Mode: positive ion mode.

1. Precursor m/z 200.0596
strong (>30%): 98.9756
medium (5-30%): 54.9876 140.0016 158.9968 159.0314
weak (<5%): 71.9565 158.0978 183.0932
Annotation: Reads as calcium adduct ion (CaC7H14NO3+). Eluted at 2.5 min.

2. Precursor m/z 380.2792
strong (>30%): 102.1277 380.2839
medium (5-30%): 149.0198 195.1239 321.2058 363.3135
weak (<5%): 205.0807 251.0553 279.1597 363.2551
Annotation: Neutral losses: C3H9N to 321.2058. Tentative formulas, best first: C22H38NO4+ (48% of fragment height). If C22H38NO4+: fragments: 321.2058 C19H29O4+, 279.1597 C16H23O4+, 102.1277 C6H16N+. Eluted at 2.5 min.

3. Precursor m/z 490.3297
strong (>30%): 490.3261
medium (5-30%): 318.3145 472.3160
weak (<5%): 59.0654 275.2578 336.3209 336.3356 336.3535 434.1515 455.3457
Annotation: Tentative composition C25H49NO6P+. This scan alone may not settle the call. Eluted at 2.5 min.
Peak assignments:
- 490.3261 precursor
- 472.3160 C25H47NO5P+ (H2O lost)
- 318.3145 C22H40N+ (C3H9O6P lost)
- 275.2578 C16H35O3+

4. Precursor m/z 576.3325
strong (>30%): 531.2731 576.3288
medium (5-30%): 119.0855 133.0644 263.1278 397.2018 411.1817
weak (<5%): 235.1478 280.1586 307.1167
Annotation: Neutral losses: C2H7N to 531.2731. By mass alone: 119.0855 C9H11+. Tentative formulas, best first: C30H51NNaO6S+ (97% of fragment height). Eluted at 2.5 min.

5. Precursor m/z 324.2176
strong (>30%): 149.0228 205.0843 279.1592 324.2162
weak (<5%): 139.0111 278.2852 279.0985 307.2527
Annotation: Tentative composition C18H30NO4+. This scan alone may not settle the call. Eluted at 3.0 min.
Peak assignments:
- 324.2162 precursor
- 279.1592 C16H23O4+ (C2H7N lost)
- 149.0228 C8H5O3+ (C10H25NO lost)

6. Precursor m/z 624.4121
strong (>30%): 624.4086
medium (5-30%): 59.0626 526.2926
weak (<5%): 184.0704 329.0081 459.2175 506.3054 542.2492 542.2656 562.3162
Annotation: Tentative composition C31H61NO9P+. The selected precursor is its M+2 isotope peak. Eluted at 2.5 min.

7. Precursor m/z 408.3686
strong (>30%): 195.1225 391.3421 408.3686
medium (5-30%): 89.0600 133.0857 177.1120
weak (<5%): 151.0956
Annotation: [M+NH4]+ of C22H46O5; a weak lead is 2-[2-[2-(2-tetradecoxyethoxy)ethoxy]ethoxy]ethanol, CCCCCCCCCCCCCCOCCOCCOCCOCCO or something close to it. Likely class: Organooxygen compounds. Eluted at 2.6 min.
Ranked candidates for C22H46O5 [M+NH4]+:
- 2-[2-[2-(2-tetradecoxyethoxy)ethoxy]ethoxy]ethanol, CCCCCCCCCCCCCCOCCOCCOCCOCCO (51%)
- not listed (49%)
Peak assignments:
- 408.3686 precursor
- 391.3421 C22H47O5+ (NH3 lost)
- 195.1225 C8H19O5+

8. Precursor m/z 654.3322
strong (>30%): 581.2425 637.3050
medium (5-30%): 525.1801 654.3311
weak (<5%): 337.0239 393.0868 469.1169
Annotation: Tentatively CC(C)(C)c1ccc(OP2(=O)OCC3(CO2)COP(=O)(Oc2ccc(C(C)(C)C)cc2C(C)(C)C)OC3)c(C(C)(C)C)c1 (C33H50O8P2, [M+NH4]+). Eluted at 2.5 min.
Ranked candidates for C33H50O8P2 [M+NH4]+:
- CC(C)(C)c1ccc(OP2(=O)OCC3(CO2)COP(=O)(Oc2ccc(C(C)(C)C)cc2C(C)(C)C)OC3)c(C(C)(C)C)c1 (63%)
- not listed (37%)
Peak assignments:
- 654.3311 precursor
- 637.3050 C33H51O8P2+ (NH3 lost)
- 581.2425 C29H43O8P2+ (C4H11N lost)
- 525.1801 C25H35O8P2+ (C8H19N lost)

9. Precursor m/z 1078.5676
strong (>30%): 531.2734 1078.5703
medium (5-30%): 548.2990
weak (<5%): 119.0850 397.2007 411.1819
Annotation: Tentative composition C66H80NO12+. This ion alone may not settle the call. Much of the strong signal is not assigned to this ion. Eluted at 2.7 min.

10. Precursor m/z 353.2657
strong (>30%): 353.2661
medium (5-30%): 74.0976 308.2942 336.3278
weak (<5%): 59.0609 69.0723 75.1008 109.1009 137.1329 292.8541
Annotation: Tentative composition C19H38NaO4+. This spectrum alone may not be enough to confirm it. Eluted at 2.8 min.

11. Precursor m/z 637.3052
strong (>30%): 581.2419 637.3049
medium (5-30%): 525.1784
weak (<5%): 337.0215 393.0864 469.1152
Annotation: Tentative composition C33H51O8P2+. This ion alone may not settle the call. Eluted at 2.5 min.
Peak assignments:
- 637.3049 precursor
- 581.2419 C29H43O8P2+ (C4H8 lost)
- 525.1784 C25H35O8P2+ (C8H16 lost)
- 469.1152 C21H27O8P2+ (C12H24 lost)
- 393.0864 C15H23O8P2+

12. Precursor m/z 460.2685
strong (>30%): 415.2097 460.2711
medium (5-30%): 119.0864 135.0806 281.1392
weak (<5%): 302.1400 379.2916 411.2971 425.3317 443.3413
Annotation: Neutral losses: C2H7N to 415.2097. By mass alone: 135.0806 C9H11O+. Eluted at 2.4 min.

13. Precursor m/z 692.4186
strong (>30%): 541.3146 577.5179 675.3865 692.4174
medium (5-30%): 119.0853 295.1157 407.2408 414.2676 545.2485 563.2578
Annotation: Tentative composition C40H60NaO8+. The selected precursor is its M+1 isotope peak. Eluted at 2.5 min.

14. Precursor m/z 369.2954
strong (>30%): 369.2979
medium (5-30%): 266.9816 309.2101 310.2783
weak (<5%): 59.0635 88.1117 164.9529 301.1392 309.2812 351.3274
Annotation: Tentative composition C20H42NaO4+. This ion alone may not settle the call. Eluted at 2.8 min.

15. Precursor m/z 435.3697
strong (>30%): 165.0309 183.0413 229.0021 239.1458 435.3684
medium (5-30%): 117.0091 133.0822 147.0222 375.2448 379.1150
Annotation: Tentative composition C24H51O6+. This scan alone may not settle the call. Eluted at 2.6 min.

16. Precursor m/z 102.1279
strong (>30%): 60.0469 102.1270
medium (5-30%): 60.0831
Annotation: Tentative composition C6H16N+. Eluted at 3.0 min.

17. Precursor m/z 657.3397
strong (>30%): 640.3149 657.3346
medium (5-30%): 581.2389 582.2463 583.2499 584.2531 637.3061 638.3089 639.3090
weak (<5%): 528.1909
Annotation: Neutral losses: NH3 to 640.3149. Tentative formulas, best first: C32H53N2O10S+ (50% of fragment height); C38H46FN4O5+ (55% of fragment height). Eluted at 2.7 min.

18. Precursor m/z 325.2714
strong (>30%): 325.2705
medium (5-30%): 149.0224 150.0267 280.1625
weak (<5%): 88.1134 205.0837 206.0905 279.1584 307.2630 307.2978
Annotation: Not annotated. Eluted at 2.9 min.

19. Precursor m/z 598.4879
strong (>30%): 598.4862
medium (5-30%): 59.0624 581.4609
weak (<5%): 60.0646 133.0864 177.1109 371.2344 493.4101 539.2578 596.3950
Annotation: Ion C31H68NO9+, likely [M+NH4]+ of C31H64O9; structure open. This scan alone may not settle the call. Eluted at 2.9 min.
Ranked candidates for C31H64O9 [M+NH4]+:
- CCCCCCCCCCCCCCCOCCOCCOCCOCCOCCOCCOCCOCCO (37%)
- CC(C)CCCC(C)CCCC(C)CCOCCOCCOCCOCCOCCOCCOCCOCCO (3%)
- not listed (60%)
Peak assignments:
- 598.4862 precursor
- 581.4609 C31H65O9+ (NH3 lost)
- 493.4101 C27H57O7+ (C4H11NO2 lost)

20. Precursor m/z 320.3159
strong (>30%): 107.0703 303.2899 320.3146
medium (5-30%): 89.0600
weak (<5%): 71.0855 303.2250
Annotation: [M+NH4]+ of C18H38O3; a weak lead is 2-(2-tetradecoxyethoxy)ethanol, CCCCCCCCCCCCCCOCCOCCO or something close to it. Eluted at 2.8 min.
Ranked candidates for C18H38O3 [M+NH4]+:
- 2-(2-tetradecoxyethoxy)ethanol, CCCCCCCCCCCCCCOCCOCCO (62%)
- not listed (38%)
Peak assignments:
- 320.3146 precursor
- 303.2899 C18H39O3+ (NH3 lost)
- 107.0703 C4H11O3+

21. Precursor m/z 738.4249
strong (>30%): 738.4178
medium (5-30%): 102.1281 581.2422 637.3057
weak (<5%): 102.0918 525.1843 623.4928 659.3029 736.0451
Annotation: By mass alone: 102.1281 C6H16N+, 102.0918 C5H12NO+. Tentative formulas, best first: C35H64NO15+ (77% of fragment height). Eluted at 2.6 min.

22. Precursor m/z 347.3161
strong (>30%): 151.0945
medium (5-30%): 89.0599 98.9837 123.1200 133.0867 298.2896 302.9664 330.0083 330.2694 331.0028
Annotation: Ion formula C20H43O4+; adduct and structure open. This scan alone may not settle the call. Eluted at 2.7 min.

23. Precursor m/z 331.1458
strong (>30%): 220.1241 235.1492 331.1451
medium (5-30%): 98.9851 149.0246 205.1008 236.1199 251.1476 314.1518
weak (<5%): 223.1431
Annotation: Tentative formulas, best first: C18H20FN2O3+ (58% of fragment height); C18H23N2O2S+ (62% of fragment height). Eluted at 2.4 min.

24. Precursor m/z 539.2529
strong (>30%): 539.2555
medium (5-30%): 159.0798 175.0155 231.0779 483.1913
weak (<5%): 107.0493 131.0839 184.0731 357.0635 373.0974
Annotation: Neutral losses: C4H8 to 483.1913. By mass alone: 107.0493 C7H7O+. Eluted at 3.0 min.

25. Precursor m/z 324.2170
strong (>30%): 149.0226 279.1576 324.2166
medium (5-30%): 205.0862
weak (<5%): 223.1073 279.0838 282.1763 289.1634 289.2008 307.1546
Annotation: Ion formula C18H30NO4+; adduct and structure open. This scan alone may not settle the call. Eluted at 2.6 min.
Peak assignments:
- 324.2166 precursor
- 279.1576 C16H23O4+ (C2H7N lost)
- 149.0226 C8H5O3+ (C10H25NO lost)

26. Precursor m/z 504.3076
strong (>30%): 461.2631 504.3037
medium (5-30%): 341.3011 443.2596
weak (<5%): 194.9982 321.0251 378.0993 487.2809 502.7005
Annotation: Tentatively the lipid LPE 18:0 (C23H48NO7P, [M+Na]+). This scan alone may not settle the call. Eluted at 2.6 min.
Peak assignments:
- 504.3037 precursor
- 461.2631 C21H43NaO7P+ (C2H5N lost)

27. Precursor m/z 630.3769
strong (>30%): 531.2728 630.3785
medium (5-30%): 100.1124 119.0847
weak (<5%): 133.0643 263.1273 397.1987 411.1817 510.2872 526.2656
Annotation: By mass alone: 119.0847 C9H11+, 100.1124 C6H14N+. Tentative formulas, best first: C32H57NO9P+ (95% of fragment height). Eluted at 2.8 min.

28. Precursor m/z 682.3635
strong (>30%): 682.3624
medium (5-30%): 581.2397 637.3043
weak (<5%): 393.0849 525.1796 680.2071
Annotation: Neutral losses: C2H7N to 637.3043. Tentative formulas, best first: C31H56NO15+ (93% of fragment height). Eluted at 2.6 min.

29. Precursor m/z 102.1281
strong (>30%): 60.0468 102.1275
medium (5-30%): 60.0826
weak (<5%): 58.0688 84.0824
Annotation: Tentative composition C6H16N+. Eluted at 2.5 min.

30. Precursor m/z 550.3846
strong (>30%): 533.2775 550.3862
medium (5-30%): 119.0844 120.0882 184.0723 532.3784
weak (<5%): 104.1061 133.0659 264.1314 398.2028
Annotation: Ion formula C28H57NO7P+; adduct and structure open. Eluted at 2.6 min.

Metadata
This injection: run type: pooled QC
Data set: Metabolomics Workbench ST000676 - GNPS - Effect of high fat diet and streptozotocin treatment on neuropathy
